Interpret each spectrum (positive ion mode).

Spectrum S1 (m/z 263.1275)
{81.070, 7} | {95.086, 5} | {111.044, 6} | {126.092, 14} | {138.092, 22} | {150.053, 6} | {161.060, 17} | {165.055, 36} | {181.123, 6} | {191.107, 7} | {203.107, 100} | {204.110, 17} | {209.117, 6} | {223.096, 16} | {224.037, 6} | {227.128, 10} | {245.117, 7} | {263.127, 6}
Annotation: C15H19O4+; most likely C15H18O4 as [M+H]+. No structure assigned. Confidence 0.70. Elutes at 201 s.
Peak formulas, by exact mass: m/z 81.070 C6H9+; m/z 95.086 C7H11+; m/z 111.044 C6H7O2+; m/z 161.060 C10H9O2+; m/z 165.055 C9H9O3+ (C6H10O lost); m/z 181.123 C11H17O2+ (C4H2O2 lost); m/z 191.107 C12H15O2+ (C3H4O2 lost); m/z 203.107 C13H15O2+ (C2H4O2 lost); m/z 209.117 C12H17O3+ (C3H2O lost); m/z 223.096 C12H15O4+ (C3H4 lost); m/z 245.117 C15H17O3+ (H2O lost); m/z 263.127 C15H19O4+ (precursor)

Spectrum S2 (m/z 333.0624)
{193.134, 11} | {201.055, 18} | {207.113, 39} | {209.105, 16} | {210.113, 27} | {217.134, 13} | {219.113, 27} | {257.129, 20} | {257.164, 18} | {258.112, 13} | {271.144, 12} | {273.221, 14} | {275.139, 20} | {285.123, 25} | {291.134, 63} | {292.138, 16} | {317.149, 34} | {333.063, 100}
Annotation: The ion is C12H14N4NaO4S+. This ion alone may not settle the call. Some main peaks are unassigned, so the spectrum may be mixed. Elutes at 206 s.

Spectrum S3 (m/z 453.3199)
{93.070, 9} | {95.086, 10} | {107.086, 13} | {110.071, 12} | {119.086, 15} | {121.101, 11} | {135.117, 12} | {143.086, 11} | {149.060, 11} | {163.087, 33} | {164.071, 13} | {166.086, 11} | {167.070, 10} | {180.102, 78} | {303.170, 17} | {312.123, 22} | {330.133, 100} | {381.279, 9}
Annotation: Fragments with one fitting formula: 143.086 C11H11+, 135.117 C10H15+, 121.101 C9H13+, 119.086 C9H11+, 110.071 C5H8N3+, 107.086 C8H11+, 95.086 C7H11+, 93.070 C7H9+. No confident formula. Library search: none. Elutes at 208 s.

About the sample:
Organism or sample type: Homo sapiens
Acquired on: Q Exactive
Preparation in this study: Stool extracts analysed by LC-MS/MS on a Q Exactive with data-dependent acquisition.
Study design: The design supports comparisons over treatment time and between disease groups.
Material: feces
Time: week 2
Clinical group: Crohn's disease
Dataset: Untargeted Metabolomics Samples UCSD
Accession: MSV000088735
